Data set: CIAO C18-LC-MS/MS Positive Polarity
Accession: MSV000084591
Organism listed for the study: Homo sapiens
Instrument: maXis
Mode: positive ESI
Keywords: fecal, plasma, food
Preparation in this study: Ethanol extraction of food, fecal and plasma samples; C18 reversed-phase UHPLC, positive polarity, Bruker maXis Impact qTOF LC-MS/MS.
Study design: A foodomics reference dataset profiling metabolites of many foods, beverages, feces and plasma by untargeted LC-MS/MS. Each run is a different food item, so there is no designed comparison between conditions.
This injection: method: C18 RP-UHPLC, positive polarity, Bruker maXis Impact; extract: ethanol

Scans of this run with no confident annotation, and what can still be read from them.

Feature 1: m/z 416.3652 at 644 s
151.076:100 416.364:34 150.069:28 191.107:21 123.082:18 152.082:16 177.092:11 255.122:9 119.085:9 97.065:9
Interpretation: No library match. Ranked ion formulas (unconfirmed): C26H46N3O+ (77% of fragment height).

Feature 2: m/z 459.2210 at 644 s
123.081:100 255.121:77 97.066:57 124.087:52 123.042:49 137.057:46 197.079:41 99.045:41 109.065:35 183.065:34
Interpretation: Ion formula probably C20H36NaO10+. Another ion of the same compound would help confirm this.
Annotated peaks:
97.066 C6H9O+
99.045 C5H7O2+
109.065 C7H9O+

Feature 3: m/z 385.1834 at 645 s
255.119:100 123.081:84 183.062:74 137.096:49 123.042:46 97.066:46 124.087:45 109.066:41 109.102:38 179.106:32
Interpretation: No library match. Ranked ion formulas (unconfirmed): C17H30NaO8+ (100% of fragment height). By mass alone: 109.102 C8H13+.

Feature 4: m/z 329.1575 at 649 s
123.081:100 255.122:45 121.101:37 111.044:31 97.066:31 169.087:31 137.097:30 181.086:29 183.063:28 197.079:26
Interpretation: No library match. Ranked ion formulas (unconfirmed): C14H26NaO7+ (100% of fragment height).

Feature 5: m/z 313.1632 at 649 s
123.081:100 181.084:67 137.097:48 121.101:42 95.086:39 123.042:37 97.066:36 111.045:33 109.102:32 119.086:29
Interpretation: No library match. Ranked ion formulas (unconfirmed): C14H26NaO6+ (100% of fragment height). By mass alone: 119.086 C9H11+, 109.102 C8H13+.

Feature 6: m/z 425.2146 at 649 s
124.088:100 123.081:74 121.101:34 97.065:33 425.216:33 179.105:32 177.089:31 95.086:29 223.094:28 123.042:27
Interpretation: C20H34NaO8+; most likely C20H34O8 as [M+Na]+. No structure assigned. This scan alone may not settle the call.
Annotated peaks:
95.086 C7H11+
97.065 C6H9O+
177.089 C9H14NaO2+
179.105 C9H16NaO2+
223.094 C10H16NaO4+
425.216 precursor

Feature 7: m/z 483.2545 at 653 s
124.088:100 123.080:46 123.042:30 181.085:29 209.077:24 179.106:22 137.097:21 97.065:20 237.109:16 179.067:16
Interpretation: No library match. Ranked ion formulas (unconfirmed): C23H40NaO9+ (96% of fragment height).

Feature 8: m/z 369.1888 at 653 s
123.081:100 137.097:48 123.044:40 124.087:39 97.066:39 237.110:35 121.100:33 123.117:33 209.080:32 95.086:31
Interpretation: Ion formula probably C17H30NaO7+. Another ion of the same compound would help confirm this.
Annotated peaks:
95.086 C7H11+
97.066 C6H9O+
123.117 C9H15+
137.097 C9H13O+

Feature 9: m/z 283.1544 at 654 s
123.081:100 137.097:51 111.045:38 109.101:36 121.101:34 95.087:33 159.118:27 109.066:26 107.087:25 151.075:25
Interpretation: Likely artemisinin, CC1CCC2C(C)C(=O)OC3OC4(C)CCC1C32OO4 (C15H22O5, [M+H]+).
Chance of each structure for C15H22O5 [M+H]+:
0.72 artemisinin, CC1CCC2C(C)C(=O)OC3OC4(C)CCC1C32OO4
0.05 CC1CCC2CC(=O)OC3(C)OC4(C)CCC1C23OO4
0.04 CC1CCC23OOC(C)(O2)C2OC3(C1)C(C)C(=O)C2C
0.03 CC1COC2OC3(C)CCC4C(C)C(=O)CC1C24OO3
0.16 other
Annotated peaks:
95.087 C7H11+ (C8H12O5 lost)
107.087 C8H11+ (C7H12O5 lost)
109.066 C7H9O+ (C8H14O4 lost)
109.101 C8H13+ (C7H10O5 lost)
111.045 C6H7O2+ (C9H16O3 lost)
137.097 C9H13O+ (C6H10O4 lost)
151.075 C9H11O2+ (C6H12O3 lost)
159.118 C12H15+ (C3H8O5 lost)

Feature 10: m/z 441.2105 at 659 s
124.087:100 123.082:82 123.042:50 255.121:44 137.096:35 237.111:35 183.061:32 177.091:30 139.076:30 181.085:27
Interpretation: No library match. No confident formula.

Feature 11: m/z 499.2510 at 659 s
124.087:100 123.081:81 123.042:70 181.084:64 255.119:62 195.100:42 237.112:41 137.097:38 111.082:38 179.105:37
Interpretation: Ion formula probably C23H40NaO10+.
Annotated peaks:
111.082 C7H11O+
137.097 C9H13O+
179.105 C9H16NaO2+
195.100 C9H16NaO3+

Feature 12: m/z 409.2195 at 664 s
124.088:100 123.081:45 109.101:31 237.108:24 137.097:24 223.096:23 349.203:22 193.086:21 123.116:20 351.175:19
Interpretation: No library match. Ranked ion formulas (unconfirmed): C20H34NaO7+ (91% of fragment height).

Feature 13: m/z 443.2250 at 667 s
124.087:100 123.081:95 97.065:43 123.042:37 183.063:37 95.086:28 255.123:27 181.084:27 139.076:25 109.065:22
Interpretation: Ion formula probably C20H36NaO9+. This scan alone may not settle the call.
Annotated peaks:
95.086 C7H11+
97.065 C6H9O+
109.065 C7H9O+
139.076 C8H11O2+
183.063 C7H12NaO4+

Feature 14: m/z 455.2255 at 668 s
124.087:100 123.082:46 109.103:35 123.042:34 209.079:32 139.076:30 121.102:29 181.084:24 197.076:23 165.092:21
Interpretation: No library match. No confident formula. By mass alone: 109.103 C8H13+.

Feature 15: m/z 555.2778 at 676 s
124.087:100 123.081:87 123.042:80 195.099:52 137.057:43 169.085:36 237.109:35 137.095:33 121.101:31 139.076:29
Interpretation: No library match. Ranked ion formulas (unconfirmed): C26H44NaO11+ (100% of fragment height).

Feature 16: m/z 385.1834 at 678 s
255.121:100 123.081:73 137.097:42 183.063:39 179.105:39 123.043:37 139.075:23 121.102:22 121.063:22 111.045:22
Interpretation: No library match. Ranked ion formulas (unconfirmed): C17H30NaO8+ (96% of fragment height).

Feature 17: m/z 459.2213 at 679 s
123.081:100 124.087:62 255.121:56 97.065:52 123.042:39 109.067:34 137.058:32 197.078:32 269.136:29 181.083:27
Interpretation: Ion formula probably C20H36NaO10+. Another ion of the same compound would help confirm this.
Annotated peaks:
97.065 C6H9O+
109.067 C7H9O+
269.136 C12H22NaO5+ (C8H14O5 lost)

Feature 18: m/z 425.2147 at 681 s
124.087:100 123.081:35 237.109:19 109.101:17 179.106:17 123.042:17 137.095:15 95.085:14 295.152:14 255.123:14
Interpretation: C20H34NaO8+; most likely C20H34O8 as [M+Na]+. No structure assigned. This scan alone may not settle the call.
Annotated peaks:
95.085 C7H11+
109.101 C8H13+
295.152 C14H24NaO5+ (C6H10O3 lost)

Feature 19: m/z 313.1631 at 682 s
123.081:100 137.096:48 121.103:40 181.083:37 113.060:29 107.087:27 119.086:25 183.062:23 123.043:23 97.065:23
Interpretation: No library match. Ranked ion formulas (unconfirmed): C14H26NaO6+ (96% of fragment height). By mass alone: 107.087 C8H11+.

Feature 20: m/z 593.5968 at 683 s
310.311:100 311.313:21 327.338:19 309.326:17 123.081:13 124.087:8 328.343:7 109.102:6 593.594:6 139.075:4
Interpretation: Tentatively CCCCCCCCCCCCCCCCCC(=O)NCCNC(=O)CCCCCCCCCCCCCCCCC or a related isomer (C38H76N2O2, [M+H]+).
Chance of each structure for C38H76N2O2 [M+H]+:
0.67 CCCCCCCCCCCCCCCCCC(=O)NCCNC(=O)CCCCCCCCCCCCCCCCC
0.03 N-(2-aminoethyl)-N-octadecanoyloctadecanamide, CCCCCCCCCCCCCCCCCC(=O)N(CCN)C(=O)CCCCCCCCCCCCCCCCC
0.03 CC(C)CCCCCCCCCCCCCCC(=O)NCCNC(=O)CCCCCCCCCCCCCCC(C)C
0.27 other
Annotated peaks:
109.102 C8H13+
139.075 C8H11O2+
309.326 C20H41N2+
310.311 C20H40NO+
327.338 C20H43N2O+
593.594 precursor

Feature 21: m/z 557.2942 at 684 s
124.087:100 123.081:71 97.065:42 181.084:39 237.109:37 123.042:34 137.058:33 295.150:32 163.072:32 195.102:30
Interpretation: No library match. No confident formula.

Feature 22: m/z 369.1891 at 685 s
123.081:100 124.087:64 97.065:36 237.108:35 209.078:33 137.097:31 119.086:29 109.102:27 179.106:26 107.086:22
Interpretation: Ion formula probably C17H30NaO7+. Another ion of the same compound would help confirm this.
Annotated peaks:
97.065 C6H9O+
107.086 C8H11+
109.102 C8H13+
119.086 C9H11+
137.097 C9H13O+

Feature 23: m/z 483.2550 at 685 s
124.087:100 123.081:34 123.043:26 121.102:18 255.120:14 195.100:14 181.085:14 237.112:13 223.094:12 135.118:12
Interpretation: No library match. Ranked ion formulas (unconfirmed): C23H40NaO9+ (96% of fragment height). By mass alone: 135.118 C10H15+.

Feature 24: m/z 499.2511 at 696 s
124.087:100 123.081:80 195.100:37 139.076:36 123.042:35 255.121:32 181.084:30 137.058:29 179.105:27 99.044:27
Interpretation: Ion formula probably C23H40NaO10+.
Annotated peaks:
99.044 C5H7O2+
139.076 C8H11O2+
179.105 C9H16NaO2+
195.100 C9H16NaO3+

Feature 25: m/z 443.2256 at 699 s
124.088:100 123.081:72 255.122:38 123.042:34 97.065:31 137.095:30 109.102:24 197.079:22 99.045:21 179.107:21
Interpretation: Ion formula probably C20H36NaO9+. Another ion of the same compound would help confirm this.
Annotated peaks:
97.065 C6H9O+
99.045 C5H7O2+
109.102 C8H13+
179.107 C11H15O2+

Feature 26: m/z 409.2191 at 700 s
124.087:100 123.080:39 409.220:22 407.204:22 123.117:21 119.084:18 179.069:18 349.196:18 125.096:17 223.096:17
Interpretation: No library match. Ranked ion formulas (unconfirmed): C20H34NaO7+ (95% of fragment height). Precursor loses C2H4O2 to 349.196.

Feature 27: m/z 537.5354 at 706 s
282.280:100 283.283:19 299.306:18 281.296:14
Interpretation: Tentatively N-[2-(hexadecanoylamino)ethyl]hexadecanamide, CCCCCCCCCCCCCCCC(=O)NCCNC(=O)CCCCCCCCCCCCCCC or a related isomer (C34H68N2O2, [M+H]+).
Chance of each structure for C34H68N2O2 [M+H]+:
0.68 N-[2-(hexadecanoylamino)ethyl]hexadecanamide, CCCCCCCCCCCCCCCC(=O)NCCNC(=O)CCCCCCCCCCCCCCC
0.32 other
Annotated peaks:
281.296 C18H37N2+
282.280 C18H36NO+
299.306 C18H39N2O+

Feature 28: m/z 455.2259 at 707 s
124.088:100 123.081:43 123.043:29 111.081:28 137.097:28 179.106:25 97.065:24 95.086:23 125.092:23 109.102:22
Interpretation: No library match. No confident formula. By mass alone: 109.102 C8H13+.

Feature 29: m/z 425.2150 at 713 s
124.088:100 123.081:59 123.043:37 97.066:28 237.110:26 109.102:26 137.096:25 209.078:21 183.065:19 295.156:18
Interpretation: C20H34NaO8+; most likely C20H34O8 as [M+Na]+. No structure assigned. This scan alone may not settle the call.
Annotated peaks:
97.066 C6H9O+
109.102 C8H13+
137.096 C9H13O+
183.065 C9H11O4+
295.156 C16H23O5+ (C4H11NaO3 lost)

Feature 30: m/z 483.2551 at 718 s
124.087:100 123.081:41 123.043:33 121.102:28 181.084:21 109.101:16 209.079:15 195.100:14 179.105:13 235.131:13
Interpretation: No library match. No confident formula.

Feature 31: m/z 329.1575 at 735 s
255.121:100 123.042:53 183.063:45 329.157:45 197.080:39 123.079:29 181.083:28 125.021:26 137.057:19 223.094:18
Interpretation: C14H26NaO7+; most likely C14H26O7 as [M+Na]+. No structure assigned. This scan alone may not settle the call.
Annotated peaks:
125.021 C4H6NaO3+
183.063 C7H12NaO4+ (C7H14O3 lost)
223.094 C10H16NaO4+ (C4H10O3 lost)
329.157 precursor

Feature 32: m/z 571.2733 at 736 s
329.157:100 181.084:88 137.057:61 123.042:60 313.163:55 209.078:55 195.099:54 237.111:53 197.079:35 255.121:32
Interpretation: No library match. No confident formula.

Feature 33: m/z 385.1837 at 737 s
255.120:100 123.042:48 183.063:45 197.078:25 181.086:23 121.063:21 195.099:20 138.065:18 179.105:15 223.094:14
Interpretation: Ion formula probably C17H30NaO8+.
Annotated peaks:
121.063 C6H10NaO+
179.105 C9H16NaO2+
183.063 C7H12NaO4+
195.099 C9H16NaO3+ (C8H14O5 lost)
223.094 C10H16NaO4+ (C7H14O4 lost)

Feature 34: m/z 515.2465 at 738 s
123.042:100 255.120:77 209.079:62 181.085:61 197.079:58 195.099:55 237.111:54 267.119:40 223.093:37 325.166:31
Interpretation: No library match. No confident formula.
